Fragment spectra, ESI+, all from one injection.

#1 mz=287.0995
strong (>30%): 113.0596 [C6H9O2+ (loss of C7H7N2NaO2)] 287.0999 [C13H16N2NaO4+ precursor]
medium (5-30%): 69.0335 [C4H5O+] 123.0527 [C4H8N2NaO+ (loss of C9H8O3)] 152.0319 [C5H7NNaO3+ (loss of C8H9NO)] 185.0804 [C9H13O4+ (loss of C4H3N2Na)] 241.0015 270.0729 [C13H13NNaO4+ (loss of NH3)]
weak (<5%): 169.0583 [C5H10N2NaO3+ (loss of C8H6O)]
Result: Likely Phenylacetylglutamine, NC(=O)CCC(NC(=O)Cc1ccccc1)C(=O)O (C13H16N2O4, [M+Na]+). Class: Carboxylic acids and derivatives. (p = 0.80). Retention time: 1.3 min.
Structure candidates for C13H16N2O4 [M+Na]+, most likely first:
- Phenylacetylglutamine, NC(=O)CCC(NC(=O)Cc1ccccc1)C(=O)O 0.80
- other 0.20

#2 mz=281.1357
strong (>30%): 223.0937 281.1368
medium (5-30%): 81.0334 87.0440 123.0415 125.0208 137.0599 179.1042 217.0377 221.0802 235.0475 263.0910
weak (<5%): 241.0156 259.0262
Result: Small ions: 87.0440 C4H7O2+, 81.0334 C5H5O+. No confident formula. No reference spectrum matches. Retention time: 1.7 min.

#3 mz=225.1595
strong (>30%): 98.0963 [C6H12N+ (loss of C6H9NO2)]
medium (5-30%): 57.0701 [C4H9+ (loss of C8H12N2O2)] 81.0698 [C6H9+ (loss of C6H12N2O2)] 87.0439 [C4H7O2+ (loss of C8H14N2)] 89.0596 103.0389 122.0962 [C8H12N+ (loss of C4H9NO2)] 151.0388 163.0963 191.0914 207.1002 208.1329 [C12H18NO2+ (loss of NH3)] 209.1018 225.1597 [C12H21N2O2+ precursor]
Result: Ion C12H21N2O2+, likely [M+H]+ of C12H20N2O2; structure open. (p = 0.73). Retention time: 0.6 min.

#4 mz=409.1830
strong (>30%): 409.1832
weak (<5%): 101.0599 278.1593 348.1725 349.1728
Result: Tentative composition C16H34KO9+. This ion alone may not settle the call. Retention time: 2.1 min.

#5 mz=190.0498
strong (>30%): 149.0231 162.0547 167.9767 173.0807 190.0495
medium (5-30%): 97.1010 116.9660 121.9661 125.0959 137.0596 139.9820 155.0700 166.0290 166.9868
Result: Ion formula C10H8NO3+; adduct and structure open. This ion alone may not settle the call. Some main peaks are unassigned, so the spectrum may be mixed. Retention time: 0.7 min.

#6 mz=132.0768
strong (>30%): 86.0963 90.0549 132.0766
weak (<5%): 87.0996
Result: Ion formula C4H10N3O2+; adduct and structure open. Retention time: 0.3 min.

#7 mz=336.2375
strong (>30%): 59.0493 [C3H7O+] 95.0853 [C7H11+] 97.0647 [C6H9O+] 101.0596 [C5H9O2+] 115.0752 [C6H11O2+] 123.0802 [C8H11O+] 155.1062 [C9H15O2+ (loss of C7H19NO4)] 295.1150
medium (5-30%): 73.0645 [C4H9O+] 137.0952 [C9H13O+ (loss of C7H21NO5)] 141.0901 [C8H13O2+ (loss of C8H21NO4)] 244.8841 303.1382 304.1419
Result: Ion C16H34NO6+, likely [M+NH4]+ of C16H30O6; structure open. (p = 0.86). Retention time: 1.5 min.

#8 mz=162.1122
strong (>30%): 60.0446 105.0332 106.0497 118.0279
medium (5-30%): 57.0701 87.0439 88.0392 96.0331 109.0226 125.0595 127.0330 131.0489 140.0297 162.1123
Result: Ion formula C7H16NO3+; adduct and structure open. Retention time: 0.5 min.

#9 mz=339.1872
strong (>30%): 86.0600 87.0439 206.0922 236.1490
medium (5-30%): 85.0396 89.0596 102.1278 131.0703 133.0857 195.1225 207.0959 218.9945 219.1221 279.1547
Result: Small ions: 133.0857 C6H13O3+, 131.0703 C6H11O3+, 102.1278 C6H16N+, 89.0596 C4H9O2+, 87.0439 C4H7O2+, 86.0600 C4H8NO+, 85.0396 C3H5N2O+. Often a marker: 89.0596 (polyethylene glycol unit); isomers are possible. Ranked ion formulas (unconfirmed): C12H27N4O7+ (81% of fragment height). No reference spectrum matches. Retention time: 0.6 min.

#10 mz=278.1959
strong (>30%): 97.0647 [C6H9O+ (loss of C7H19NO4)] 115.0752 [C6H11O2+ (loss of C7H17NO3)] 123.0802 [C8H11O+ (loss of C5H17NO4)] 149.0232
medium (5-30%): 57.0337 [C3H5O+] 69.0699 [C5H9+] 95.0853 [C7H11+ (loss of C6H17NO5)] 99.0439 [C5H7O2+ (loss of C8H21NO3)] 101.0596 [C5H9O2+ (loss of C8H19NO3)] 125.0596 [C7H9O2+ (loss of C6H19NO3)] 169.0858 181.1219 [C11H17O2+ (loss of C2H11NO3)] 215.1270 [C11H19O4+ (loss of C2H9NO)] 243.1216
Result: Ion C13H28NO5+, likely [M+NH4]+ of C13H24O5; structure open. (p = 0.79). Retention time: 2.5 min.

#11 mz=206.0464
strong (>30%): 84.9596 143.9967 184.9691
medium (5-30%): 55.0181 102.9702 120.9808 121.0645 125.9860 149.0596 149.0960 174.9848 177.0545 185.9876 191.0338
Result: Reads as calcium adduct ion (CaC7H13NO2Na+). (p = 0.52). Retention time: 1.4 min.

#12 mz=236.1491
strong (>30%): 86.0600 [C4H8NO+ (loss of C6H14O4)] 87.0440 [C4H7O2+ (loss of C6H15NO3)] 91.0541 [C7H7+ (loss of C3H15NO5)]
medium (5-30%): 89.0596 [C4H9O2+ (loss of C6H13NO3)] 95.0855 [C7H11+ (loss of C3H11NO5)] 97.0647 [C6H9O+ (loss of C4H13NO4)] 101.0597 [C5H9O2+ (loss of C5H13NO3)] 120.0806 [C8H10N+ (loss of C2H12O5)] 131.0702 [C6H11O3+ (loss of C4H11NO2)] 144.1018 [C7H14NO2+ (loss of C3H8O3)] 155.1066 [C9H15O2+ (loss of CH7NO3)] 212.9641 219.1216 [C10H19O5+ (loss of NH3)] 236.1466 [C10H22NO5+ precursor]
Result: Tentative composition C10H22NO5+. This scan alone may not settle the call. (p = 0.78). Retention time: 0.6 min.

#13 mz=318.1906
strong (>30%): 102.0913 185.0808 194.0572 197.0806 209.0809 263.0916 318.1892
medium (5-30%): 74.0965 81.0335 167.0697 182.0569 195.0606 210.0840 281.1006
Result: Ion formula C15H28NO6+; adduct and structure open. This ion alone may not settle the call. Retention time: 2.2 min.

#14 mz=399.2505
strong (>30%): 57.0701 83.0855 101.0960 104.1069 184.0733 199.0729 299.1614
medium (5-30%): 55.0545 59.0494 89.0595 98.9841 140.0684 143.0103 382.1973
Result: Small ions: 104.1069 C5H14NO+, 101.0960 C6H13O+, 89.0595 C4H9O2+, 83.0855 C6H11+, 59.0494 C3H7O+, 57.0701 C4H9+, 55.0545 C4H7+. Often a marker: 104.1069 (choline); isomers are possible. No confident formula. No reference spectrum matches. Retention time: 2.3 min.

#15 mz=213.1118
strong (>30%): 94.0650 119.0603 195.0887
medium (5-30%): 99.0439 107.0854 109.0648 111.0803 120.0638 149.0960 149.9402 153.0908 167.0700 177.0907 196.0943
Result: Ion C11H17O4+, likely [M+H]+ of C11H16O4; structure open. Retention time: 2.4 min.

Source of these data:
Source given for the study: built environment
Acquired on: Q Exactive
Study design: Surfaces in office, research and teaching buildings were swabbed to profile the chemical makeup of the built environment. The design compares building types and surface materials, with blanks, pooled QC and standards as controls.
Sample: surface location: floor_by_exit; method: C18 positive ESI Q Exactive Plus; extract: 50% ethanol; setting: research building; material: cloth surface swab
Title: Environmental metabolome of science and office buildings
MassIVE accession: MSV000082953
